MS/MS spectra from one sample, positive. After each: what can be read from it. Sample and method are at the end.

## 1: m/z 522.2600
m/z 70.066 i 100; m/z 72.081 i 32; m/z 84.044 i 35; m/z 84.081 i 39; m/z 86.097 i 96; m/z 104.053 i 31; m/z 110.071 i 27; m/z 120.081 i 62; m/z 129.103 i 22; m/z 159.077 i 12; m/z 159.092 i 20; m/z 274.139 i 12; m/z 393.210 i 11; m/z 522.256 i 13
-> Tentative composition C21H40N5O8S+. A better scan would help confirm this. RT 78 s.
Peak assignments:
- 70.066: C4H8N+
- 72.081: C4H10N+
- 84.044: C4H6NO+
- 84.081: C5H10N+
- 86.097: C5H12N+
- 104.053: C4H10NS+
- 110.071: C5H8N3+
- 120.081: C8H10N+
- 159.077: C6H11N2O3+
- 159.092: C10H11N2+
- 274.139: C11H20N3O5+
- 522.256: C21H40N5O8S+ precursor

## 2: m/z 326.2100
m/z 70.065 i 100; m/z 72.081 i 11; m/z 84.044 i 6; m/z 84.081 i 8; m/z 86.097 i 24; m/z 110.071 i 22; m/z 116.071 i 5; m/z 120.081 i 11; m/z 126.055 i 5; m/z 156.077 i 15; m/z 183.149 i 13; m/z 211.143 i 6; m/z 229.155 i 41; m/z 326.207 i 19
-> Low-mass fragments fit 120.081 C8H10N+, 110.071 C5H8N3+, 86.097 C5H12N+, 84.081 C5H10N+, 84.044 C4H6NO+, 72.081 C4H10N+, 70.065 C4H8N+. Possible markers: 110.071 (histidine immonium), 86.097 (leucine or isoleucine immonium), 70.065 (proline immonium). Candidate ion formulas, none certain: C13H32N3O4S+ (score 0.19, explains 92%). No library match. RT 80 s.

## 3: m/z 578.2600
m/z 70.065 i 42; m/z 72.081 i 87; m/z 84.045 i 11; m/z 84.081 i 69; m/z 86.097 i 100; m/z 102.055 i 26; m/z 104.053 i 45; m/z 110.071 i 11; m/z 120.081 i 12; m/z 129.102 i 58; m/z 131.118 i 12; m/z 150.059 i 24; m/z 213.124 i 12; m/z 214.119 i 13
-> C22H40N7O9S+; most likely C22H39N7O9S as [M+H]+. No structure assigned. A better scan would help confirm this. RT 81 s.
Peak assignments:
- 70.065: C4H8N+
- 72.081: C4H10N+
- 84.045: C4H6NO+
- 84.081: C5H10N+
- 86.097: C5H12N+
- 102.055: C4H8NO2+
- 104.053: C4H10NS+
- 110.071: C5H8N3+
- 120.081: C8H10N+
- 131.118: C6H15N2O+
- 150.059: C5H12NO2S+
- 213.124: C10H17N2O3+
- 214.119: C9H16N3O3+

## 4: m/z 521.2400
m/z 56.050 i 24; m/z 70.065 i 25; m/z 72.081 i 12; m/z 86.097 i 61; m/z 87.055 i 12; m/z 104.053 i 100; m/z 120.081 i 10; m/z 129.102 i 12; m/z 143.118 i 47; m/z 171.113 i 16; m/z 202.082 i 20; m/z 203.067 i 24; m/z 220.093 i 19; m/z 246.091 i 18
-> C20H37N6O8S+; most likely C20H36N6O8S as [M+H]+. No structure assigned. RT 80 s.
Peak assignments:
- 56.050: C3H6N+
- 70.065: C4H8N+
- 72.081: C4H10N+
- 86.097: C5H12N+
- 87.055: C3H7N2O+
- 104.053: C4H10NS+
- 120.081: C8H10N+
- 143.118: C7H15N2O+
- 171.113: C8H15N2O2+
- 202.082: C7H12N3O4+
- 203.067: C7H11N2O5+
- 220.093: C7H14N3O5+

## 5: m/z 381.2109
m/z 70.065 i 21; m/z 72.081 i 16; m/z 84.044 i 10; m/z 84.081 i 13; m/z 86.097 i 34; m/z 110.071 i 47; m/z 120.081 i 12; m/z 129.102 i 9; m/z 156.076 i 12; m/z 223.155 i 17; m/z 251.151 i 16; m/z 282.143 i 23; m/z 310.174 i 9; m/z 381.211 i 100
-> C16H30N4NaO5+; most likely C16H30N4O5 as [M+Na]+. No structure assigned. RT 80 s.
Chance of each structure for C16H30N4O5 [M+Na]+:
- 14% Ile-Gln-Val, CCC(C)C(N)C(=O)NC(CCC(N)=O)C(=O)NC(C(=O)O)C(C)C
- 3% Leu-Gln-Val, CC(C)CC(N)C(=O)NC(CCC(N)=O)C(=O)NC(C(=O)O)C(C)C
- 83% something else
Peak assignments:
- 70.065: C4H8N+
- 72.081: C4H10N+
- 84.044: C4H6NO+
- 84.081: C5H10N+
- 86.097: C5H12N+
- 110.071: C5H8N3+
- 120.081: C8H10N+
- 156.076: C6H10N3O2+
- 223.155: C11H19N4O+
- 251.151: C12H19N4O2+
- 282.143: C11H21N3NaO4+
- 310.174: C13H25N3NaO4+
- 381.211: C16H30N4NaO5+ precursor

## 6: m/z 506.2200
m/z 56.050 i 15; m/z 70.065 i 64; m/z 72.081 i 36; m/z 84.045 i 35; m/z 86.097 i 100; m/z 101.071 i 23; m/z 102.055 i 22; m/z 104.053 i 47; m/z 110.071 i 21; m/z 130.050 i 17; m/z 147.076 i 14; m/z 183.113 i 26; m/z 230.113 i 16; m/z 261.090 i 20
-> Low-mass fragments fit 147.076 C5H11N2O3+, 130.050 C5H8NO3+, 110.071 C5H8N3+, 102.055 C4H8NO2+, 101.071 C4H9N2O+, 86.097 C5H12N+, 84.045 C4H6NO+, 72.081 C4H10N+, 70.065 C4H8N+, 56.050 C3H6N+. Possible markers: 110.071 (histidine immonium), 86.097 (leucine or isoleucine immonium), 84.045 (glutamate or glutamine fragment). No confident formula. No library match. RT 79 s.

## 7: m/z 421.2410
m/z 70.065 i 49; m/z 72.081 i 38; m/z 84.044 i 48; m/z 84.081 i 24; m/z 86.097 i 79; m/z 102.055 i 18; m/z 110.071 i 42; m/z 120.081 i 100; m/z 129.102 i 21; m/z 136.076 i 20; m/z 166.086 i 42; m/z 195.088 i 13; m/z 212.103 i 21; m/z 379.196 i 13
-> Tentative composition C16H33N6O7+. This ion alone may not settle the call. RT 81 s.
Peak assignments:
- 70.065: C4H8N+
- 72.081: C4H10N+
- 84.044: C4H6NO+
- 84.081: C5H10N+
- 86.097: C5H12N+
- 102.055: C4H8NO2+
- 110.071: C5H8N3+
- 120.081: C8H10N+
- 136.076: C8H10NO+
- 166.086: C9H12NO2+
- 195.088: C8H11N4O2+
- 212.103: C9H14N3O3+

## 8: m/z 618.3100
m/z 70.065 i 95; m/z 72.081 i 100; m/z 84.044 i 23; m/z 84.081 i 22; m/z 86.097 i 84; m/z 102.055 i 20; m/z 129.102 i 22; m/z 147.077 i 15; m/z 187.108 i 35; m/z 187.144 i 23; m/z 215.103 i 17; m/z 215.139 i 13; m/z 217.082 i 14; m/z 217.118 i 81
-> Low-mass fragments fit 147.077 C5H11N2O3+, 102.055 C4H8NO2+, 86.097 C5H12N+, 84.081 C5H10N+, 84.044 C4H6NO+, 72.081 C4H10N+, 70.065 C4H8N+. Possible markers: 86.097 (leucine or isoleucine immonium), 84.081 (lysine or pipecolate immonium), 84.044 (glutamate or glutamine fragment). No confident formula. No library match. RT 77 s.

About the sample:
Organism: Mus musculus
Mass spectrometer: Q Exactive
Method: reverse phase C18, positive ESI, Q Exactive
Extract: methanol-water (1:1)
Material: duodenum
Study: ABX 3D Mouse Plates 1-16
Tags: 3DMouse
